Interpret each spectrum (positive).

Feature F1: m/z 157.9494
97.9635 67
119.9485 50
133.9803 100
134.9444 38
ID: Likely inorganic or metal-containing ion. Observed at 2.6 min.

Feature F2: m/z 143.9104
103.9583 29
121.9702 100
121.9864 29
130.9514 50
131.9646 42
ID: Likely inorganic or metal-containing ion. Observed at 9.4 min.

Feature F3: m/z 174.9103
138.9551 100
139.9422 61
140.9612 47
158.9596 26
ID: Likely inorganic or metal-containing ion. Observed at 1.3 min.

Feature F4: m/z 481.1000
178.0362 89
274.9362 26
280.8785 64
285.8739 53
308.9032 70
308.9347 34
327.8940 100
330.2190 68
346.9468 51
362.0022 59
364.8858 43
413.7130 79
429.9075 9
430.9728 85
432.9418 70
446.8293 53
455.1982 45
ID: Likely inorganic or metal-containing ion. Observed at 3.4 min.

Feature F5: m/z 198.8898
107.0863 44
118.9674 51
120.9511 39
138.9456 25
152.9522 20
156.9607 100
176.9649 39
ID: Likely inorganic or metal-containing ion. Observed at 1.4 min.

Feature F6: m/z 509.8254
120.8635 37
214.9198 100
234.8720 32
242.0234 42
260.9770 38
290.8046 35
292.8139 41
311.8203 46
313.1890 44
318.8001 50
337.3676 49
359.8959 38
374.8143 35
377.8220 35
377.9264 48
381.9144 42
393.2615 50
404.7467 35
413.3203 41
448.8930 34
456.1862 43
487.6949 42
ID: Likely inorganic or metal-containing ion. Observed at 9.4 min.

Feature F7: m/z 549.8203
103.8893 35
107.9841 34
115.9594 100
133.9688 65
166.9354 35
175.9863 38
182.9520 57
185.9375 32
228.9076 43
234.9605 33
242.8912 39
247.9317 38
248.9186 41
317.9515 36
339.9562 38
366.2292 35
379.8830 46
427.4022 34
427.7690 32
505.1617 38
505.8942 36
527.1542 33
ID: Likely inorganic or metal-containing ion. Observed at 9.6 min.

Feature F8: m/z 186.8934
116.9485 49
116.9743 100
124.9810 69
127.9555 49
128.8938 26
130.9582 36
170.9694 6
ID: Likely inorganic or metal-containing ion. Observed at 2.3 min.

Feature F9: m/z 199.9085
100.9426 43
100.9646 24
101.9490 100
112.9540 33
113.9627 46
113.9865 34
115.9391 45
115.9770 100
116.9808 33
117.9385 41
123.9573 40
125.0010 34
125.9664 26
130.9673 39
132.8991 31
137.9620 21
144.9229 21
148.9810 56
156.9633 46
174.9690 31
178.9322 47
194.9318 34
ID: Likely inorganic or metal-containing ion. Observed at 9.8 min.

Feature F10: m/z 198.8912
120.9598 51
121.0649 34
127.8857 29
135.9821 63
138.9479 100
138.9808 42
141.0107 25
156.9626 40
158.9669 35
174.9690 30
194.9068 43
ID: Likely inorganic or metal-containing ion. Observed at 1.7 min.

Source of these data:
MS platform: maXis
Run type: standard
Extract: methanol
Method: Bruker maXis qTOF, C18, positive ESI, data-dependent MS/MS
Material: 3-Methoxy-dictamnine-4-(2,3,4-trimethoxy)-benzoic acid
Dataset: Pretwick Phytochemical Library (NIH)
Repository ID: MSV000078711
